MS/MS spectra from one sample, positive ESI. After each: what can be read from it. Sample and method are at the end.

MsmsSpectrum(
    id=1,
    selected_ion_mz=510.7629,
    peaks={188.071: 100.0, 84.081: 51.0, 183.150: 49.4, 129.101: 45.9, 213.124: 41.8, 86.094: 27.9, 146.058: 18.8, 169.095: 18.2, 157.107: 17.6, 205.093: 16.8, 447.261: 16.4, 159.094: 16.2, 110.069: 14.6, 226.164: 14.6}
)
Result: By mass alone: 84.081 C5H10N+. Often a marker: 84.081 (lysine or pipecolate immonium); isomers are possible. RT 160 s.

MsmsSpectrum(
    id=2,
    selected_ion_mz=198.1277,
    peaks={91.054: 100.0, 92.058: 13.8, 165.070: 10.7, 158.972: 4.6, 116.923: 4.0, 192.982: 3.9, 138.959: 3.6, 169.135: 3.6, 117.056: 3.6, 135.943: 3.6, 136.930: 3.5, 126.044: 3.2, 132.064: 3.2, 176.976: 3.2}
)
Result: Composition C14H16N+; not identified further. A better scan would help confirm this. Estimated probability 0.96. RT 161 s.
Assigned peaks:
  91.054 = C7H7+

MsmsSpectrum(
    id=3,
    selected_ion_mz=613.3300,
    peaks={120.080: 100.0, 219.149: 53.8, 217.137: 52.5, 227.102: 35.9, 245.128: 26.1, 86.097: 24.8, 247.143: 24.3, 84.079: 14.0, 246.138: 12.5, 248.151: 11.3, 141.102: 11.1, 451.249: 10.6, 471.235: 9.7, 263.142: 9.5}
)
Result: By mass alone: 141.102 C7H13N2O+, 120.080 C8H10N+, 86.097 C5H12N+. Often a marker: 120.080 (phenylalanine immonium), 86.097 (leucine or isoleucine immonium); isomers are possible. RT 164 s.

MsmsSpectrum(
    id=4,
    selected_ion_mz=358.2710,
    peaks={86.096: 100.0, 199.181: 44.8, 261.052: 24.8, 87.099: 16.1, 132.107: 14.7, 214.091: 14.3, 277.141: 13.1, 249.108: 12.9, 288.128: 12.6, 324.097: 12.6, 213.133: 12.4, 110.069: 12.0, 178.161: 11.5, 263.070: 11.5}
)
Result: Composition C18H36N3O4+; not identified further. A better scan would help confirm this. Much of the strong signal is not assigned to this ion. RT 165 s.

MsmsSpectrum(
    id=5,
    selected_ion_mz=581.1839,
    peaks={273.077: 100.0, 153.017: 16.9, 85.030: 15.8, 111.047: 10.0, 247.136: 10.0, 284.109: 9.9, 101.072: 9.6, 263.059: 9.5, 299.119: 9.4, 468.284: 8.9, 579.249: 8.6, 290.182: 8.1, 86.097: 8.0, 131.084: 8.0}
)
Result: Ion formula probably C27H33O14+. Likely class: Flavonoids. Estimated probability 0.66. RT 166 s.
Assigned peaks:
  273.077 = C15H13O5+
  153.017 = C7H5O4+

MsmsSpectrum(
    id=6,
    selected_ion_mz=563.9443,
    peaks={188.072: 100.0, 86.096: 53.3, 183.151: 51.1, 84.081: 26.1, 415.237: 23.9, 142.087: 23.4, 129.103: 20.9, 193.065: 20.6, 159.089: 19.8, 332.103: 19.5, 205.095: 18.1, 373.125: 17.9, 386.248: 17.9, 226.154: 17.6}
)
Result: By mass alone: 129.103 C6H13N2O+, 86.096 C5H12N+, 84.081 C5H10N+. Often a marker: 86.096 (leucine or isoleucine immonium), 84.081 (lysine or pipecolate immonium); isomers are possible. RT 166 s.

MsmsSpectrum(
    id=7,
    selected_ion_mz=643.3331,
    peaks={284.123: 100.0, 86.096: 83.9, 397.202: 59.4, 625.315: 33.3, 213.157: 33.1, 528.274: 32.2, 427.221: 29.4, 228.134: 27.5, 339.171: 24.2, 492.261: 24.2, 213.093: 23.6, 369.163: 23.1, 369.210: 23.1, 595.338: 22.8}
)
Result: By mass alone: 86.096 C5H12N+. Often a marker: 86.096 (leucine or isoleucine immonium); isomers are possible. RT 168 s.

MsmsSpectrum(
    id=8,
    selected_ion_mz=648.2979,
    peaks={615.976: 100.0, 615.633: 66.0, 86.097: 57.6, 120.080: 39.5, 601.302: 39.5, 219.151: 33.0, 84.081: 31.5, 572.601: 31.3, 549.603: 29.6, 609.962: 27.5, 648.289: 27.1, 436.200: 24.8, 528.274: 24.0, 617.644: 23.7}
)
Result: By mass alone: 86.097 C5H12N+, 84.081 C5H10N+. Often a marker: 86.097 (leucine or isoleucine immonium), 84.081 (lysine or pipecolate immonium); isomers are possible. RT 170 s.

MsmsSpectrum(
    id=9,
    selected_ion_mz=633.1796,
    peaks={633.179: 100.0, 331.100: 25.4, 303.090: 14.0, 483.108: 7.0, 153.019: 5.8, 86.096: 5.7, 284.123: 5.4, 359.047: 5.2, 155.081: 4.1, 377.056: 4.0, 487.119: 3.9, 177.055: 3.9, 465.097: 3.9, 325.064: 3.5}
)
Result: Precursor loses C6H10O4 to 487.119. By mass alone: 86.096 C5H12N+. Often a marker: 86.096 (leucine or isoleucine immonium); isomers are possible. RT 172 s.

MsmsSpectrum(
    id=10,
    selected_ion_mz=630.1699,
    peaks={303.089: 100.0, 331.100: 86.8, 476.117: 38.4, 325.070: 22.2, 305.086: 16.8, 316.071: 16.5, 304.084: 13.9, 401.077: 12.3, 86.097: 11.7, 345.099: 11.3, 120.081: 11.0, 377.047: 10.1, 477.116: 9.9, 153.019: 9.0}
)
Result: By mass alone: 120.081 C8H10N+, 86.097 C5H12N+. RT 172 s.

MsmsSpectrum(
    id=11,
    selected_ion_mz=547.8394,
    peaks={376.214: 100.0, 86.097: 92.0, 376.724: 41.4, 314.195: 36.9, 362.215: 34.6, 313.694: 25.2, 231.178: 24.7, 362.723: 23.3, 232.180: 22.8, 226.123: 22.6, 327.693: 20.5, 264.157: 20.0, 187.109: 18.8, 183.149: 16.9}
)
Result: By mass alone: 86.097 C5H12N+. Often a marker: 86.097 (leucine or isoleucine immonium); isomers are possible. RT 182 s.

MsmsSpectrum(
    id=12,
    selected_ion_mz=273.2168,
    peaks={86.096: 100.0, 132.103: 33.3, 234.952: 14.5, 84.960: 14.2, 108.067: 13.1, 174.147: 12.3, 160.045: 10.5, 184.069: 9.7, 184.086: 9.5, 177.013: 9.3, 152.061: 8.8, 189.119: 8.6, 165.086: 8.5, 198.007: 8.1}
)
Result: Ion formula probably C14H29N2O3+. Likely class: Carboxylic acids and derivatives. Estimated probability 0.53. RT 183 s.
Assigned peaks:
  132.103 = C6H14NO2+
  86.096 = C5H12N+

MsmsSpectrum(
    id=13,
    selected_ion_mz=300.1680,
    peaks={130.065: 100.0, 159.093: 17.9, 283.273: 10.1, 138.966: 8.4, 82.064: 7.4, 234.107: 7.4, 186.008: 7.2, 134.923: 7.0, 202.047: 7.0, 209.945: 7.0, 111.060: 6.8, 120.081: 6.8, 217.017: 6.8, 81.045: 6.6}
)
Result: By mass alone: 130.065 C9H8N+, 120.081 C8H10N+, 81.045 C4H5N2+. Often a marker: 130.065 (indole methylene); isomers are possible. RT 190 s.

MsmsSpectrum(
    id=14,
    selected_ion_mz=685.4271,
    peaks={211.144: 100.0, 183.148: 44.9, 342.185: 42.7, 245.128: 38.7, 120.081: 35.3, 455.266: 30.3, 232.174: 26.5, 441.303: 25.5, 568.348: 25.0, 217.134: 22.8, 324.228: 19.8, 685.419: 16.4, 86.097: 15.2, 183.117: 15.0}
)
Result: Ion formula probably C36H57N6O7+. Estimated probability 0.58. RT 200 s.
Candidates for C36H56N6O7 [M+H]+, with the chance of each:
  CCC(C)C(NC(=O)C(NC(=O)C1CCCN1C(=O)C(Cc1ccccc1)NC(=O)C1CCCN1)C(C)CC)C(=O)NC(C(=O)O)C(C)C 0.22
  CCC(C)C(N)C(=O)N1CCCC1C(=O)NC(Cc1ccccc1)C(=O)N1CCCC1C(=O)NC(CC(C)C)C(=O)NC(C(=O)O)C(C)C (in silico) 0.04
  something else 0.74
Assigned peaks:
  568.348 = C31H46N5O5+
  455.266 = C25H35N4O4+
  441.303 = C17H41N6O7+
  342.185 = C24H24NO+
  324.228 = C17H30N3O3+
  245.128 = C14H17N2O2+
  217.134 = C13H17N2O+
  211.144 = C11H19N2O2+
  183.117 = C14H15+
  120.081 = C8H10N+
  86.097 = C5H12N+

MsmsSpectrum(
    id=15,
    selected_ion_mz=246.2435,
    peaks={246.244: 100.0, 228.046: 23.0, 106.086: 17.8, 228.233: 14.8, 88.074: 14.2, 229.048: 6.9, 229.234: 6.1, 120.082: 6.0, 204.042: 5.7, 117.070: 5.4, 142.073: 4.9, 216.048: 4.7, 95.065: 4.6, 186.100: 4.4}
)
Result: Ion formula probably C14H32NO2+. RT 218 s.

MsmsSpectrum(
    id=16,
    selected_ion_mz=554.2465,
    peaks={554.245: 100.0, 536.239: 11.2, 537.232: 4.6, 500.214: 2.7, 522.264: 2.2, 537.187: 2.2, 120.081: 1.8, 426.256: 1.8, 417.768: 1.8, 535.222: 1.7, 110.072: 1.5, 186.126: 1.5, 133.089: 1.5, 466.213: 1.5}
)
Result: Precursor loses 3 H2O to 500.214. By mass alone: 120.081 C8H10N+. Often a marker: 120.081 (phenylalanine immonium); isomers are possible. RT 238 s.

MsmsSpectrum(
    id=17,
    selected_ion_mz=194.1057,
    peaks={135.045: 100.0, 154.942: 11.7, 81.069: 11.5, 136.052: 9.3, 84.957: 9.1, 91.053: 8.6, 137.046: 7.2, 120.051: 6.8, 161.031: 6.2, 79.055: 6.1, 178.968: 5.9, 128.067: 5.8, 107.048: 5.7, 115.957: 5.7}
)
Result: Unknown. RT 246 s.

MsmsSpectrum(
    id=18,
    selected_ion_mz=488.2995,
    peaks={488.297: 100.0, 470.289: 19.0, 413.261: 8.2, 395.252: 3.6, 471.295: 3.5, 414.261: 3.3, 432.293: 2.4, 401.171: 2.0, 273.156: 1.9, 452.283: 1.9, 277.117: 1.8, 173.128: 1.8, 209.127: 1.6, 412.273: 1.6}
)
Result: Tentatively glycocholic acid, CC(CCC(=O)NCC(=O)O)C1CCC2C3C(O)CC4CC(O)CCC4(C)C3CC(O)C12C or a related isomer (C26H43NO6, [M+Na]+). Likely class: Steroids and steroid derivatives. Estimated probability 0.58. RT 254 s.
Assigned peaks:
  488.297 = precursor
  470.289 = C26H41NNaO5+

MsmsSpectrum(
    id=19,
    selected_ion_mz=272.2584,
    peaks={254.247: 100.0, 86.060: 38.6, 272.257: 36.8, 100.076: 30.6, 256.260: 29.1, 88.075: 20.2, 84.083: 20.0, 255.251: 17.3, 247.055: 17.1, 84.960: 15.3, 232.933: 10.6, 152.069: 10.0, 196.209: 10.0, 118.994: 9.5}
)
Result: Likely formula C16H33NO2 ([M+H]+, ion C16H34NO2+). Estimated probability 0.79. RT 272 s.
Assigned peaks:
  272.257 = precursor
  254.247 = C16H32NO+
  100.076 = C5H10NO+
  88.075 = C4H10NO+
  86.060 = C4H8NO+

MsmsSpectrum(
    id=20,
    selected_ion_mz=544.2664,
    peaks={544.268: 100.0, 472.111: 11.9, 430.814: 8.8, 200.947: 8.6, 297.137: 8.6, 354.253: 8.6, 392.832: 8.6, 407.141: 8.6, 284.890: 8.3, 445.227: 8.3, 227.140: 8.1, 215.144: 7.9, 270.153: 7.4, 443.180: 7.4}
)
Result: Ion formula probably C31H39NNaO6+. A better scan would help confirm this. RT 284 s.

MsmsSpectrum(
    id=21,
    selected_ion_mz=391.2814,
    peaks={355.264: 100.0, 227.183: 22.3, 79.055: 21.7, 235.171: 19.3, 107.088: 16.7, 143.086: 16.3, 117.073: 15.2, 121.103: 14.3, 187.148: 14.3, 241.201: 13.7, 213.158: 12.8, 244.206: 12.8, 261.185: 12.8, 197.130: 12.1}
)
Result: By mass alone: 143.086 C11H11+, 79.055 C6H7+. RT 289 s.

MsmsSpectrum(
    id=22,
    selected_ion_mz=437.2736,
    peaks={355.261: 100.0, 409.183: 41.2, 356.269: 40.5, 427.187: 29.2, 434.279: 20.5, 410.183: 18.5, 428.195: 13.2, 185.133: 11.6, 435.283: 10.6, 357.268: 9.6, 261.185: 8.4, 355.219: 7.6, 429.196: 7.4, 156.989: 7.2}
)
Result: Ion formula probably C25H41O4S+. A better scan would help confirm this. Estimated probability 0.73. RT 294 s.
Assigned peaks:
  356.269 = C24H36O2+•
  355.261 = C24H35O2+
  261.185 = C17H25O2+
  185.133 = C14H17+

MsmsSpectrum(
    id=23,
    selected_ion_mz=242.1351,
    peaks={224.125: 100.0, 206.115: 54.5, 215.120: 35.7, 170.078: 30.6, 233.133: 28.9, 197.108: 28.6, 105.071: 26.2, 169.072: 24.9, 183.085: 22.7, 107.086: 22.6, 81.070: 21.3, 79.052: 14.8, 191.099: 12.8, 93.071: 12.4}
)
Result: Precursor loses H2O to 224.125, 2 H2O to 206.115. By mass alone: 93.071 C7H9+. RT 294 s.

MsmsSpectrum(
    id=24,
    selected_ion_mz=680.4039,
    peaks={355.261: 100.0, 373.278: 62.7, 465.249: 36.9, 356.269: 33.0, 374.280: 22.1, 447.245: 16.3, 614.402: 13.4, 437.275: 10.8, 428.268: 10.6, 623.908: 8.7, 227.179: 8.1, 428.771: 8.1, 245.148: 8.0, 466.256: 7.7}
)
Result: Ion formula probably C36H58NO11+. A better scan would help confirm this. Estimated probability 0.69. RT 296 s.
Assigned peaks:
  465.249 = C25H37O8+
  447.245 = C21H37NO9+•
  437.275 = C21H41O9+
  373.278 = C27H35N+•
  356.269 = C24H36O2+•
  227.179 = C17H23+

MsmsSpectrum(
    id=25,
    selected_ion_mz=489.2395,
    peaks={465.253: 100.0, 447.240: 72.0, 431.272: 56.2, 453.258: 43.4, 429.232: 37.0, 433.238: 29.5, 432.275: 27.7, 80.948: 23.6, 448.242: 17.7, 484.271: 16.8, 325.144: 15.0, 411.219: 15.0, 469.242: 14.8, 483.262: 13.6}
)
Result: Unassigned. RT 297 s.

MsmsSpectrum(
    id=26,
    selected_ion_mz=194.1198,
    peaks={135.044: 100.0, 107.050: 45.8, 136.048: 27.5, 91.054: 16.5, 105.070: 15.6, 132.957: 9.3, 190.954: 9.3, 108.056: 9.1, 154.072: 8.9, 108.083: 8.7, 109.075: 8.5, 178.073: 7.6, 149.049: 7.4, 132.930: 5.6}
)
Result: By mass alone: 107.050 C7H7O+. RT 299 s.

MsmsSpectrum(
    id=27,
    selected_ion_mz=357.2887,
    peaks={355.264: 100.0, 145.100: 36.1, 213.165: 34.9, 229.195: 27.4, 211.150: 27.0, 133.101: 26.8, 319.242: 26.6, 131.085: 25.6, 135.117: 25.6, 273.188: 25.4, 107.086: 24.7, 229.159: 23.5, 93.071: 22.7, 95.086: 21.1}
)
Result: By mass alone: 145.100 C11H13+, 135.117 C10H15+, 133.101 C10H13+, 131.085 C10H11+, 107.086 C8H11+, 95.086 C7H11+, 93.071 C7H9+. RT 304 s.

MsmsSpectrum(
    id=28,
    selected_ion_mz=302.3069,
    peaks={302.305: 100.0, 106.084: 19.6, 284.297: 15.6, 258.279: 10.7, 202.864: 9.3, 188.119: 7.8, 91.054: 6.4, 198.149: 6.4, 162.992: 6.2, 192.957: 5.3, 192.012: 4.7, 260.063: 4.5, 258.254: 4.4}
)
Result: Composition C18H40NO2+; not identified further. A better scan would help confirm this. RT 304 s.

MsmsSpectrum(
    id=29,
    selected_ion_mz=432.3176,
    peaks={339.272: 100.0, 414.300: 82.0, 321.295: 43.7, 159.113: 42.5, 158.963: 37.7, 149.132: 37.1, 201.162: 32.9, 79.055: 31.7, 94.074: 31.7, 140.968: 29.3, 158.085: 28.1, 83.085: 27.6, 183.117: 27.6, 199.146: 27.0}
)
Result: By mass alone: 149.132 C11H17+, 83.085 C6H11+, 79.055 C6H7+. RT 307 s.

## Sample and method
MS platform: maXis
Strain: Stomatobaculum longum ACC2
Medium: fecal culture medium with bile salts
Extract: methanol
Run type: medium control
Time: 72 h anaerobic incubation
Method: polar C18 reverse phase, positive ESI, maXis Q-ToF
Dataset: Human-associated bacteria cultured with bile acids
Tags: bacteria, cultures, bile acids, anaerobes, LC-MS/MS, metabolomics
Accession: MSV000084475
